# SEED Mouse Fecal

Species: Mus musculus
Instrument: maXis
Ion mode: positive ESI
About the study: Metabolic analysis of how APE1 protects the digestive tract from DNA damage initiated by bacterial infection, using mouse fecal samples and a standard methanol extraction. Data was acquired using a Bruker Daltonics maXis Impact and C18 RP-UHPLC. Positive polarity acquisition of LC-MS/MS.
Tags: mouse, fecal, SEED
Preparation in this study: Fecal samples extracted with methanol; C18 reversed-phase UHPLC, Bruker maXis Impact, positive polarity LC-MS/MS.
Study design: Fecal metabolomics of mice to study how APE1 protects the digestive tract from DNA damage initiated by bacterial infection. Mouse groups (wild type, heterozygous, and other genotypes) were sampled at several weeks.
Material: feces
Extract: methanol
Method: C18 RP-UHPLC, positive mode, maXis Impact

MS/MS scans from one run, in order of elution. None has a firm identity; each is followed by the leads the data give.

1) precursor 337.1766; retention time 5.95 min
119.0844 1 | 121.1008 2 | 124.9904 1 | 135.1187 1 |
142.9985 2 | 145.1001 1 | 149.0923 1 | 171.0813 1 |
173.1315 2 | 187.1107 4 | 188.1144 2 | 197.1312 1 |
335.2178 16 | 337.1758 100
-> Ion formula probably C20H26NaO3+.

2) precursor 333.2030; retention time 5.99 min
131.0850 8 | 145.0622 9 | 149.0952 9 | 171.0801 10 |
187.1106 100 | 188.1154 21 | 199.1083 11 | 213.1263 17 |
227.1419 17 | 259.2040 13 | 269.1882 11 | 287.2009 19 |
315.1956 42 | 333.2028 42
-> Ion formula probably C20H29O4+.
Fragment ions: m/z 131.0850 C10H11+; m/z 149.0952 C10H13O+; m/z 171.0801 C12H11O+; m/z 187.1106 C13H15O+; m/z 213.1263 C15H17O+; m/z 227.1419 C16H19O+; m/z 259.2040 C18H27O+ (loss of C2H2O3); m/z 269.1882 C19H25O+ (loss of CH2O2 + H2O); m/z 333.2028 C20H29O4+ (precursor)

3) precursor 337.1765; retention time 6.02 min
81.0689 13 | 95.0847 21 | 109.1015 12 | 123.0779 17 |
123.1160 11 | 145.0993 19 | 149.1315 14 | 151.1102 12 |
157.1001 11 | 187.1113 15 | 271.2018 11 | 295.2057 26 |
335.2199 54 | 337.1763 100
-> Ion formula probably C20H26NaO3+.

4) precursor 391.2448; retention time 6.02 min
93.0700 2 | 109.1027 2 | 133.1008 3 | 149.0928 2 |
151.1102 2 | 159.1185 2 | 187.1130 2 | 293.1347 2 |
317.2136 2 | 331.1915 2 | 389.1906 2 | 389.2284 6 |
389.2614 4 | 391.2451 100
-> Likely formula C21H36O5 ([M+Na]+, ion C21H36NaO5+).

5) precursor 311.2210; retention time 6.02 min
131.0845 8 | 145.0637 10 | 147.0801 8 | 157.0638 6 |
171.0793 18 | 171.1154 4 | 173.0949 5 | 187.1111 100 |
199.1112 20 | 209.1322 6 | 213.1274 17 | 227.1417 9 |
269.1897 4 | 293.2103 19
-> Composition C18H31O4+; not identified further. This ion alone may not settle the call. Some main peaks are unassigned, so the spectrum may be mixed.

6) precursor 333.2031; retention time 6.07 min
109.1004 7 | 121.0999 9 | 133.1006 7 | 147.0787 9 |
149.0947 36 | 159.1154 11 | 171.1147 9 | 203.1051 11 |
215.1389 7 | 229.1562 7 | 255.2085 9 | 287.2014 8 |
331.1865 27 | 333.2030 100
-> Ion formula probably C18H30NaO4+.
Fragment ions: m/z 109.1004 C8H13+; m/z 147.0787 C10H11O+; m/z 149.0947 C10H13O+; m/z 159.1154 C12H15+; m/z 215.1389 C13H20NaO+; m/z 333.2030 C18H30NaO4+ (precursor)

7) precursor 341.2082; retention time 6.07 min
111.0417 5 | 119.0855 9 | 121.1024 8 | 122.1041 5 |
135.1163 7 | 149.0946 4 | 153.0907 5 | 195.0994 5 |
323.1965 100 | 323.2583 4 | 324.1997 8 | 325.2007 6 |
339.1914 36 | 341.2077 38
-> Ion formula probably C20H30NaO3+.
Fragment ions: m/z 111.0417 C4H8NaO2+; m/z 119.0855 C9H11+; m/z 135.1163 C10H15+; m/z 149.0946 C10H13O+; m/z 153.0907 C9H13O2+; m/z 323.1965 C20H28NaO2+ (loss of H2O); m/z 341.2077 C20H30NaO3+ (precursor)

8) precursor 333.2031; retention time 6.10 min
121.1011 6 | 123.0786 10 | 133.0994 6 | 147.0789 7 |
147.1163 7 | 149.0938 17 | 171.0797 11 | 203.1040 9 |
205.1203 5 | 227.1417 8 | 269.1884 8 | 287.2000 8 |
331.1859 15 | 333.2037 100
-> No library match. Formula: undetermined. Small ions: 147.1163 C11H15+.

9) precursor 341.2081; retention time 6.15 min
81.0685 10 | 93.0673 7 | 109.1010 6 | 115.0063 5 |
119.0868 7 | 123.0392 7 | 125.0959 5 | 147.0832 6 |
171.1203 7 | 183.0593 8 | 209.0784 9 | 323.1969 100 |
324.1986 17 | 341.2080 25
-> Likely formula C20H30O3 ([M+Na]+, ion C20H30NaO3+). A better scan would help confirm this.
Fragment ions: m/z 81.0685 C6H9+; m/z 109.1010 C8H13+; m/z 125.0959 C8H13O+; m/z 323.1969 C20H28NaO2+ (loss of H2O); m/z 341.2080 C20H30NaO3+ (precursor)

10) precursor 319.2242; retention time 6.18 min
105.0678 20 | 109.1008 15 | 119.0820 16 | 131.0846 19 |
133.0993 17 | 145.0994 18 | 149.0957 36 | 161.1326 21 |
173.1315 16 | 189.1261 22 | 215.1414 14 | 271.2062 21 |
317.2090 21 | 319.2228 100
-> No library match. Formula: undetermined. Small ions: 173.1315 C13H17+, 131.0846 C10H11+, 109.1008 C8H13+.

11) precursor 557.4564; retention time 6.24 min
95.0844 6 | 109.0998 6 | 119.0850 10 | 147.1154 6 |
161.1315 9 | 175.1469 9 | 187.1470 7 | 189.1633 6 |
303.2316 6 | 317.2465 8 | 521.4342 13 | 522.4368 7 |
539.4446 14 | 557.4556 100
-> Ion formula probably C36H61O4+.
Fragment ions: m/z 95.0844 C7H11+; m/z 109.0998 C8H13+; m/z 119.0850 C9H11+; m/z 147.1154 C11H15+; m/z 161.1315 C12H17+; m/z 175.1469 C13H19+; m/z 187.1470 C14H19+; m/z 189.1633 C14H21+; m/z 317.2465 C21H33O2+; m/z 521.4342 C36H57O2+ (loss of 2 H2O); m/z 539.4446 C36H59O3+ (loss of H2O); m/z 557.4556 C36H61O4+ (precursor)

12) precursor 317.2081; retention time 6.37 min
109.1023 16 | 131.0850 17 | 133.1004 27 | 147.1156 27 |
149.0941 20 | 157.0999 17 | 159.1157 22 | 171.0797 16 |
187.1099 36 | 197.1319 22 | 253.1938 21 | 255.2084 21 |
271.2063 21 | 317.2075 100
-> Composition C18H30NaO3+; not identified further. Class: Fatty Acyls. This ion alone may not settle the call.
Fragment ions: m/z 131.0850 C10H11+; m/z 147.1156 C11H15+; m/z 157.0999 C12H13+; m/z 159.1157 C12H15+; m/z 197.1319 C15H17+; m/z 317.2075 C18H30NaO3+ (precursor)

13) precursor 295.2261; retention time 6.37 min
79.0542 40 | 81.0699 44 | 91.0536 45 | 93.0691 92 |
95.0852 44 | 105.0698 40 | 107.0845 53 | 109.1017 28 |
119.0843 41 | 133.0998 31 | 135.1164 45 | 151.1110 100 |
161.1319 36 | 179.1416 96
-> Likely formula C18H30O3 ([M+H]+, ion C18H31O3+).
Fragment ions: m/z 79.0542 C6H7+; m/z 81.0699 C6H9+; m/z 91.0536 C7H7+; m/z 93.0691 C7H9+; m/z 95.0852 C7H11+; m/z 105.0698 C8H9+; m/z 107.0845 C8H11+; m/z 119.0843 C9H11+; m/z 135.1164 C10H15+; m/z 151.1110 C10H15O+; m/z 161.1319 C12H17+; m/z 179.1416 C12H19O+

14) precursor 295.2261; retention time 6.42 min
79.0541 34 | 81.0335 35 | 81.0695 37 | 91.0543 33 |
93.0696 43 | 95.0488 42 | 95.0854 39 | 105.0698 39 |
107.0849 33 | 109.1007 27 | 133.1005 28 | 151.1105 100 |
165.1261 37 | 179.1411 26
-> Probably FA 18:3;O, C18H30O3, as [M+H]+.
Fragment ions: m/z 79.0541 C6H7+; m/z 81.0335 C5H5O+; m/z 81.0695 C6H9+; m/z 91.0543 C7H7+; m/z 93.0696 C7H9+; m/z 95.0488 C6H7O+; m/z 95.0854 C7H11+; m/z 105.0698 C8H9+; m/z 107.0849 C8H11+; m/z 109.1007 C8H13+; m/z 151.1105 C10H15O+; m/z 165.1261 C11H17O+; m/z 179.1411 C12H19O+

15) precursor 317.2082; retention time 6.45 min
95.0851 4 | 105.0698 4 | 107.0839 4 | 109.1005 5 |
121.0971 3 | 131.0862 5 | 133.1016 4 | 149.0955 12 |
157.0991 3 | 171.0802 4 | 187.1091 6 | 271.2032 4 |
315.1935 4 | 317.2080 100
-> A weak lead: FA 18:3;O, C18H30O3, [M+Na]+. This ion alone may not settle the call.
Fragment ions: m/z 95.0851 C7H11+; m/z 105.0698 C8H9+; m/z 107.0839 C8H11+; m/z 109.1005 C8H13+; m/z 149.0955 C10H13O+; m/z 187.1091 C11H16NaO+; m/z 317.2080 C18H30NaO3+ (precursor)

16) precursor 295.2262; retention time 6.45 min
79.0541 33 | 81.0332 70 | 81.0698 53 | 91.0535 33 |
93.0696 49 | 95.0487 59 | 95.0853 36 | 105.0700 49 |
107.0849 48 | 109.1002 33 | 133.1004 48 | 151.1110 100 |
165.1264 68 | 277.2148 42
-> Probably FA 18:3;O, C18H30O3, as [M+H]+.
Fragment ions: m/z 79.0541 C6H7+; m/z 81.0332 C5H5O+; m/z 81.0698 C6H9+; m/z 91.0535 C7H7+; m/z 93.0696 C7H9+; m/z 95.0487 C6H7O+; m/z 95.0853 C7H11+; m/z 105.0700 C8H9+; m/z 107.0849 C8H11+; m/z 109.1002 C8H13+; m/z 151.1110 C10H15O+; m/z 165.1264 C11H17O+; m/z 277.2148 C18H29O2+ (loss of H2O)

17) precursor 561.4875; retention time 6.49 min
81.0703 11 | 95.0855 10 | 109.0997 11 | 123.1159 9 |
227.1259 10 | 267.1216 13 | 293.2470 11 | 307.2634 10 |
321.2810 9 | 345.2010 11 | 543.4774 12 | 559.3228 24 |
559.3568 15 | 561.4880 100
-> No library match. Formula: undetermined. Small ions: 123.1159 C9H15+, 95.0855 C7H11+.

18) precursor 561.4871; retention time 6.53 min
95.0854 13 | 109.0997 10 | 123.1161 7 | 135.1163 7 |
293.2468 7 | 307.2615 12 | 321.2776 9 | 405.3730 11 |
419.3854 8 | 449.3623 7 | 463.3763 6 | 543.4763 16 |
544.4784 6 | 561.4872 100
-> Ion formula probably C36H65O4+. Class: Fatty Acyls.
Fragment ions: m/z 95.0854 C7H11+; m/z 109.0997 C8H13+; m/z 123.1161 C9H15+; m/z 135.1163 C10H15+; m/z 293.2468 C19H33O2+; m/z 307.2615 C20H35O2+; m/z 321.2776 C21H37O2+; m/z 419.3854 C28H51O2+; m/z 463.3763 C29H51O4+ (loss of C7H14); m/z 561.4872 C36H65O4+ (precursor)

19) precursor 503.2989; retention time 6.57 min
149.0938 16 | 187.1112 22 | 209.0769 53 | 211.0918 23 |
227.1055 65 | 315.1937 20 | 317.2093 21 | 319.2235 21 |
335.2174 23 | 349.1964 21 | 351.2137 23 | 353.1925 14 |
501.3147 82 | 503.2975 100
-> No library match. Formula: undetermined.

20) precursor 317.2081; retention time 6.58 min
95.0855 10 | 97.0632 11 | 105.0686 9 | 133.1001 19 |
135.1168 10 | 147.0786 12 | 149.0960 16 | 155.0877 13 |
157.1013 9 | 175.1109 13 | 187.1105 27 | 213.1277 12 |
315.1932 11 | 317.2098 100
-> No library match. Formula: undetermined. Small ions: 105.0686 C8H9+, 95.0855 C7H11+.

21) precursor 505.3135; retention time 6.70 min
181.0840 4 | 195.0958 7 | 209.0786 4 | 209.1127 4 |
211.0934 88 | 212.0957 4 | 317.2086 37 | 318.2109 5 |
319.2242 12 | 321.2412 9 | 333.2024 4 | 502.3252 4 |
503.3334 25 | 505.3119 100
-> Ion formula probably C27H46NaO7+.
Fragment ions: m/z 181.0840 C10H13O3+; m/z 209.0786 C11H13O4+; m/z 209.1127 C10H18NaO3+; m/z 211.0934 C9H16NaO4+; m/z 317.2086 C20H29O3+; m/z 319.2242 C20H31O3+; m/z 321.2412 C20H33O3+; m/z 333.2024 C18H30NaO4+; m/z 505.3119 C27H46NaO7+ (precursor)

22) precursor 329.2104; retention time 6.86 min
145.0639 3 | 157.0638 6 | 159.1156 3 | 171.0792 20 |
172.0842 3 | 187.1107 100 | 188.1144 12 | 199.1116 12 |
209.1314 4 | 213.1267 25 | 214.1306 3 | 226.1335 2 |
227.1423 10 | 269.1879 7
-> [M+H]+ of C21H28O3; best candidate, uncertain: methyl 7-oxodehydroabietate, COC(=O)C1(C)CCCC2(C)c3ccc(C(C)C)cc3C(=O)CC12. Class: Prenol lipids.
Fragment ions: m/z 157.0638 C11H9O+; m/z 171.0792 C12H11O+; m/z 187.1107 C13H15O+; m/z 209.1314 C16H17+; m/z 213.1267 C15H17O+; m/z 227.1423 C16H19O+; m/z 269.1879 C19H25O+ (loss of C2H4O2)
Chance of each structure for C21H28O3 [M+H]+: 0.54 methyl 7-oxodehydroabietate, COC(=O)C1(C)CCCC2(C)c3ccc(C(C)C)cc3C(=O)CC12; 0.04 Cc1c(C(C)C)ccc2c1C(=O)CC1C(C)(C(=O)O)CCCC21C; 0.42 something else

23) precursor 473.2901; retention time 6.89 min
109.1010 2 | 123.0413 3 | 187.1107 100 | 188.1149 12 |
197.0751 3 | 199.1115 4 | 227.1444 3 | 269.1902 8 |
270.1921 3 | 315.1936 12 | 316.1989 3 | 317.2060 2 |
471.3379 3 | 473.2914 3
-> Ion formula probably C28H41O6+. A better scan would help confirm this.
Fragment ions: m/z 187.1107 C13H15O+; m/z 315.1936 C20H27O3+; m/z 473.2914 C28H41O6+ (precursor)

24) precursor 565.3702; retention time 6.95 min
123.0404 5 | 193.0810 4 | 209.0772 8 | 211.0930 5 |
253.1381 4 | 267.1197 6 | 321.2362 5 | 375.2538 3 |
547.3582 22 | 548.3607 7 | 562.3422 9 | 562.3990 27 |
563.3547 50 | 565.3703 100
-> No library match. Formula: undetermined. Mass differences fit H2O to 547.3582.

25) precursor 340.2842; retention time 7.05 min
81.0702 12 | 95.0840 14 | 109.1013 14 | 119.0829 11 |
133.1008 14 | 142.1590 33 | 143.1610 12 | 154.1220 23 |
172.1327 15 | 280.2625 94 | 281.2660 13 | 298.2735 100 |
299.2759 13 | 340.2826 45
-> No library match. Formula: undetermined. Mass differences fit C2H2O to 298.2735, C2H4O2 to 280.2625. Small ions: 172.1327 C9H18NO2+, 154.1220 C9H16NO+.

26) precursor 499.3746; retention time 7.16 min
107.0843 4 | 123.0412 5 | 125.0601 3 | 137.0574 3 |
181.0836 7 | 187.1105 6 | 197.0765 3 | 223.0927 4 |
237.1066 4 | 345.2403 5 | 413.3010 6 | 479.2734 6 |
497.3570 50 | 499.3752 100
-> Ion formula probably C30H52NaO4+.

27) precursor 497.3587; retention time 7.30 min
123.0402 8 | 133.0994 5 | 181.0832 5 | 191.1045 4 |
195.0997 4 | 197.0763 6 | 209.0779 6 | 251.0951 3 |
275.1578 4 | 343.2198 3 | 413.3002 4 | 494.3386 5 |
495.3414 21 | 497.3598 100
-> Ion formula probably C30H50NaO4+.
Fragment ions: m/z 181.0832 C8H14NaO3+; m/z 191.1045 C12H15O2+; m/z 195.0997 C11H15O3+; m/z 197.0763 C8H14NaO4+; m/z 209.0779 C9H14NaO4+; m/z 413.3002 C25H42NaO3+ (loss of C5H8O); m/z 497.3598 C30H50NaO4+ (precursor)

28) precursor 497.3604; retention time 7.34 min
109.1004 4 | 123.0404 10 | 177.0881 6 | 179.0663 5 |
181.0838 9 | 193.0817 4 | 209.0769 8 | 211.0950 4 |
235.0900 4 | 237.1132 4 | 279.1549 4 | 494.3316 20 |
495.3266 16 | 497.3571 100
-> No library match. Formula: undetermined. Small ions: 109.1004 C8H13+.

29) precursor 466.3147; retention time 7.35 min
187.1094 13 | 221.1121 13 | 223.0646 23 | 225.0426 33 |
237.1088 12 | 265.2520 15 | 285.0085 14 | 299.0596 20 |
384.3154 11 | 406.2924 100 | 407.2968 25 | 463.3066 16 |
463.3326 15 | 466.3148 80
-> Ion formula probably C26H44NO6+.
